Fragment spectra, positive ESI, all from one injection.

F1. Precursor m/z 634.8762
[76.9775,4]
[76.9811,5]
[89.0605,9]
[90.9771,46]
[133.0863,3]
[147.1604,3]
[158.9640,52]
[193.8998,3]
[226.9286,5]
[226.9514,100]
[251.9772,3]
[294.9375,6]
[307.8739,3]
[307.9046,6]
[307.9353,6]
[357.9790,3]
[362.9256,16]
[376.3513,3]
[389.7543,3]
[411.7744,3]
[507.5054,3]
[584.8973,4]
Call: Reads as inorganic or metal-containing ion. (p = 0.80). Retention 8.9 min.

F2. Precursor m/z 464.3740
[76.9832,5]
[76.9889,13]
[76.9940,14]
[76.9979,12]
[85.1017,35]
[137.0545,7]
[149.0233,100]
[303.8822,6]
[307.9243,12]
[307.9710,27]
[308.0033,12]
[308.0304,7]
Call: Likely formula C28H46O4 ([M+NH4]+, ion C28H50NO4+). (p = 0.76). Retention 3.4 min.
Candidates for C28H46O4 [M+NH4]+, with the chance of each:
Didecyl phthalate, CCCCCCCCCCOC(=O)c1ccccc1C(=O)OCCCCCCCCCC (0.18)
not listed (0.82)
Annotated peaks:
85.1017 C6H13+
149.0233 C8H5O3+

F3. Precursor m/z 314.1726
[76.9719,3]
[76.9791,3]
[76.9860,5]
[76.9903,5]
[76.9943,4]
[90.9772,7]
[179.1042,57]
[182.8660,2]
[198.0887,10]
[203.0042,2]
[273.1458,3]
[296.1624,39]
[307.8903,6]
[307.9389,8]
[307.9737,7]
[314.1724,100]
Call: Ion formula probably C17H25NNaO3+. (p = 0.74). Retention 5.4 min.
Annotated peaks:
179.1042 C9H16NaO2+ loss of C8H9NO
198.0887 C11H13NNaO+ loss of C6H12O2
273.1458 C15H22NaO3+ loss of C2H3N
296.1624 C17H23NNaO2+ loss of H2O
314.1724 C17H25NNaO3+ (precursor)

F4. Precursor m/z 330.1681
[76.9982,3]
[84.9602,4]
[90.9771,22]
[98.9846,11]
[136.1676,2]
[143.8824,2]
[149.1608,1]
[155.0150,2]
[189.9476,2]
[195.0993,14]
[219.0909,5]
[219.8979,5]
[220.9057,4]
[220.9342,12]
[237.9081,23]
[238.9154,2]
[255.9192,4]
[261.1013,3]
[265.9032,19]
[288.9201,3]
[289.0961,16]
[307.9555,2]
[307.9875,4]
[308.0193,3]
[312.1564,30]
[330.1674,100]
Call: Ion formula probably C17H25NNaO4+. Retention 5.2 min.

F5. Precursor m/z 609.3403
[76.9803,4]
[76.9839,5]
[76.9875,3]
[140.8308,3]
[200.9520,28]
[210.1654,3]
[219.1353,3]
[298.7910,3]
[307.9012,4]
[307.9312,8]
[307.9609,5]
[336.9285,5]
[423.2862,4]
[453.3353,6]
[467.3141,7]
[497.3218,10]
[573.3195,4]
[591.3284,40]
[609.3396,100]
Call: Ion formula probably C34H50NaO8+. This ion alone may not settle the call. Retention 7.9 min.

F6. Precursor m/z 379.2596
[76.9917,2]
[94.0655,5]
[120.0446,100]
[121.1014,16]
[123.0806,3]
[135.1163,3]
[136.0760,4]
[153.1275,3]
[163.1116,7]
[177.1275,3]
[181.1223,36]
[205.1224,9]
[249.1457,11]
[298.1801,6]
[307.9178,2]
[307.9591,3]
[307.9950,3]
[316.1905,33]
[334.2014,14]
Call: Likely formula C21H34N2O4 ([M+H]+, ion C21H35N2O4+). (p = 0.72). Retention 5.2 min.
Annotated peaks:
94.0655 C6H8N+
120.0446 C7H6NO+
121.1014 C9H13+
163.1116 C11H15O+
181.1223 C11H17O2+ loss of C10H18N2O2
205.1224 C13H17O2+ loss of C8H18N2O2
298.1801 C19H24NO2+ loss of C2H11NO2
316.1905 C19H26NO3+ loss of C2H9NO
334.2014 C19H28NO4+ loss of C2H7N

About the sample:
Listed for the study as a whole: Streptomyces, Micromonospora, Actinomadura, Verrucosispora
MS platform: Q Exactive
Time: 7 days
Medium: medium A1
Material: bacterial culture crude extract
Strain: PTE-044
Extract: ethyl acetate
Method: Q Exactive, C18, positive mode
Data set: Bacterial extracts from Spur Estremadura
Tags: Spur Estremadura, Bacteria, Marine bacteria
